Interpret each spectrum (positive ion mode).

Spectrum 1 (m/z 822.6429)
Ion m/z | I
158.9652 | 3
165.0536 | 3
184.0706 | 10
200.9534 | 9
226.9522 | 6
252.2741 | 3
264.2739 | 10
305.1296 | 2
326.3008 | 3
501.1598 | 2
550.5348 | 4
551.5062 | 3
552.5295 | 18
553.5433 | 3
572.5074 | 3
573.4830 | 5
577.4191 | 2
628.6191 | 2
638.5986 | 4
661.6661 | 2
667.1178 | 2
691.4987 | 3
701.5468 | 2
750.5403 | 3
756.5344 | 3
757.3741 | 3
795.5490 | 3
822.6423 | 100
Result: Ion formula probably C48H89NO7P+. This scan alone may not settle the call. Eluted at 7.0 min.

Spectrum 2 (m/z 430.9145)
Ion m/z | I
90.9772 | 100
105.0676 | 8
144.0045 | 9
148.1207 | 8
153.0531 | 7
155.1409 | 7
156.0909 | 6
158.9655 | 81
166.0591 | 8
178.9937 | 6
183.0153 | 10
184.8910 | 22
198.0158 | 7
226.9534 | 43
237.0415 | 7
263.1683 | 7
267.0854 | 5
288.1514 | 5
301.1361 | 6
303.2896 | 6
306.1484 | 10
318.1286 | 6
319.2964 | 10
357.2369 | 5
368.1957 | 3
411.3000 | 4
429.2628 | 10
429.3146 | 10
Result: Likely inorganic or metal-containing ion. Confidence 0.80. Eluted at 6.8 min.

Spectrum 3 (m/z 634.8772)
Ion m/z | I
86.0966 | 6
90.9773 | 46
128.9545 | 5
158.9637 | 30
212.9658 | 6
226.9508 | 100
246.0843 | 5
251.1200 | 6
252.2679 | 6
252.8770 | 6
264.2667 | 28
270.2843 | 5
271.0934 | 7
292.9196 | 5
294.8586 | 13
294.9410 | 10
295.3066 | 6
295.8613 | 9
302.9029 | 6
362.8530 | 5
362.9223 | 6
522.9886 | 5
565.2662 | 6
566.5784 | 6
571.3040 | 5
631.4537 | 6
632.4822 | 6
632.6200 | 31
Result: Likely inorganic or metal-containing ion. This scan alone may not settle the call. Confidence 0.78. Eluted at 6.9 min.

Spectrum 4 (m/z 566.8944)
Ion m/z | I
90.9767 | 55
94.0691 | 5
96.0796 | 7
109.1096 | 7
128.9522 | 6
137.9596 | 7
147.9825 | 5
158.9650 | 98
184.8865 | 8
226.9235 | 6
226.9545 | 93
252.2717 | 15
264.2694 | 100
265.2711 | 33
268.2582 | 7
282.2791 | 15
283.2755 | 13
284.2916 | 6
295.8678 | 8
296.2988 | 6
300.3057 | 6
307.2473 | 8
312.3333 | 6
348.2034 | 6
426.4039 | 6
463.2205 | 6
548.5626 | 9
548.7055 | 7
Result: Probably not a sample metabolite as such: salt cluster ion, C8O8F12Na5+. This scan alone may not settle the call. Confidence 0.73. Eluted at 6.9 min.

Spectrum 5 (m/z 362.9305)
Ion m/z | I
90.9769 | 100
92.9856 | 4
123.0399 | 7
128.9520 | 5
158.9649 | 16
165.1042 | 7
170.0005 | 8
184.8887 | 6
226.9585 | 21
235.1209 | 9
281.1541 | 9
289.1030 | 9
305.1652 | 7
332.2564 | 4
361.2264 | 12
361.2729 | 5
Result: Probably not a sample metabolite as such: salt cluster ion, C2H9O10SNa6+. Confidence 0.97. Eluted at 6.9 min.

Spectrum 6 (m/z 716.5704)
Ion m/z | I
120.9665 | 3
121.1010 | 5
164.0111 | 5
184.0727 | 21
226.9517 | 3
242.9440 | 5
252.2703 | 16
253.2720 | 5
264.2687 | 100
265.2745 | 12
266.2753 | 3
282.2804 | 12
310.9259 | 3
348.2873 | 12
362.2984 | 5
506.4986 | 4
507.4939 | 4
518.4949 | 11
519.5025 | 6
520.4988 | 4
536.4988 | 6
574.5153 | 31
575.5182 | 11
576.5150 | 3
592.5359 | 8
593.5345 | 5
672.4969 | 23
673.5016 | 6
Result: Ion C40H78NO9+, likely [M+H]+ of C40H77NO9; structure open. Class: Sphingolipids. Confidence 0.87. Eluted at 6.9 min.
Peak formulas, by exact mass: 592.5359 = C37H70NO4+ | 518.4949 = C34H64NO2+ | 282.2804 = C18H36NO+ | 264.2687 = C18H34N+ | 252.2703 = C17H34N+ | 184.0727 = C9H12O4+• | 121.1010 = C9H13+

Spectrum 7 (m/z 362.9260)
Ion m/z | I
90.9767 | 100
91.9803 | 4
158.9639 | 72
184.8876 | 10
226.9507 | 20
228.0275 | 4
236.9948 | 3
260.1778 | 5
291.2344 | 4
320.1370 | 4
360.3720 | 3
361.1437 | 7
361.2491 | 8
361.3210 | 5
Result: Likely inorganic or metal-containing ion. Confidence 0.80. Eluted at 7.0 min.

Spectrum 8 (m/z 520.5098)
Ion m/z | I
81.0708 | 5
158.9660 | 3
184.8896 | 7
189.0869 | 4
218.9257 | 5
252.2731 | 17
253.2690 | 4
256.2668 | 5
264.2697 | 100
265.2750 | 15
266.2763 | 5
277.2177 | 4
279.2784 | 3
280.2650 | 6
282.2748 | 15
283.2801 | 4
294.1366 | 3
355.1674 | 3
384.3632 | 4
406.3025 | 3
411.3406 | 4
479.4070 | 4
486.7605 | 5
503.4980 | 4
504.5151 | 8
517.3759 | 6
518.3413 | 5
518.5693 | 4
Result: The ion is C34H66NO2+. Class: Sphingolipids. This scan alone may not settle the call. Confidence 0.97. Eluted at 6.9 min.
Peak formulas, by exact mass: 280.2650 = C18H34NO+ | 277.2177 = C18H29O2+ | 264.2697 = C18H34N+ | 81.0708 = C6H9+

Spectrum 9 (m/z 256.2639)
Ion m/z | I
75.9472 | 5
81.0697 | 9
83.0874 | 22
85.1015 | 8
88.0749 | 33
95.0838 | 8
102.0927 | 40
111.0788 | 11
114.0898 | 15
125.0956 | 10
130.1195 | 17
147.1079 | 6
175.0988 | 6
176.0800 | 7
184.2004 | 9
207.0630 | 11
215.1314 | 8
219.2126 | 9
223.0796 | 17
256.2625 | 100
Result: Ion C16H34NO+, likely [M+H]+ of C16H33NO; structure open. Eluted at 6.9 min.

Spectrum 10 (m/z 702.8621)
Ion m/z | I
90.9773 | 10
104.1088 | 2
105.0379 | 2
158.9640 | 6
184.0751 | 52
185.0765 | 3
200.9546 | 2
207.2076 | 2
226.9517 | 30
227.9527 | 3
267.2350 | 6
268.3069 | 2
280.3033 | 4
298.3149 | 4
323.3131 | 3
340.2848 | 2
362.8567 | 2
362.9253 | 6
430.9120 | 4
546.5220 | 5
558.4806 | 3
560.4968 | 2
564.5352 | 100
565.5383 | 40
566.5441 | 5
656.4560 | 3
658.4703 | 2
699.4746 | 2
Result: Probably not a sample metabolite as such: salt cluster ion, C7H14O21P2Na9+. This scan alone may not settle the call. Confidence 0.77. Eluted at 6.9 min.

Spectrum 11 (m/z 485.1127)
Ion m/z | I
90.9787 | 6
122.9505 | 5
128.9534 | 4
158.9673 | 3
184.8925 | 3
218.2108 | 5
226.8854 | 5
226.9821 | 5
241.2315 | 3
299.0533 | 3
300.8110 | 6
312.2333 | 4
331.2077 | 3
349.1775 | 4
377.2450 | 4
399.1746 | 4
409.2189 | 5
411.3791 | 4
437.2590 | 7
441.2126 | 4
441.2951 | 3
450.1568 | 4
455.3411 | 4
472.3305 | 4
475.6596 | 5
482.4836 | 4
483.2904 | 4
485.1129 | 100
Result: The ion is C23H21F3N2NaO3S+. Another ion of the same compound would help confirm this. Eluted at 6.8 min.

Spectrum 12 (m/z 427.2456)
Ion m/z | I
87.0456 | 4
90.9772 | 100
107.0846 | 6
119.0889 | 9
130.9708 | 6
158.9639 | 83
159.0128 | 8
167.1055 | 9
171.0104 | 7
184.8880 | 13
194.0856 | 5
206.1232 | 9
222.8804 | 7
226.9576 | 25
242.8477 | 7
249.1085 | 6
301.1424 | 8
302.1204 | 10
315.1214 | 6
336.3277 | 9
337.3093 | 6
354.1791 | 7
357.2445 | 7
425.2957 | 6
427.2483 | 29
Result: Ion formula probably C24H36NaO5+. This scan alone may not settle the call. Some main peaks are unassigned, so the spectrum may be mixed. Eluted at 6.9 min.

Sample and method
Organism or sample type: Prevotella disiens
MS platform: maXis
Sample metadata: medium: fecal culture medium with bile salts; method: polar C18 reverse phase, positive ESI, maXis Q-ToF; extract: methanol; strain: Prevotella disiens DNF00882; time: 72 h anaerobic incubation; material: bacterial culture
Dataset: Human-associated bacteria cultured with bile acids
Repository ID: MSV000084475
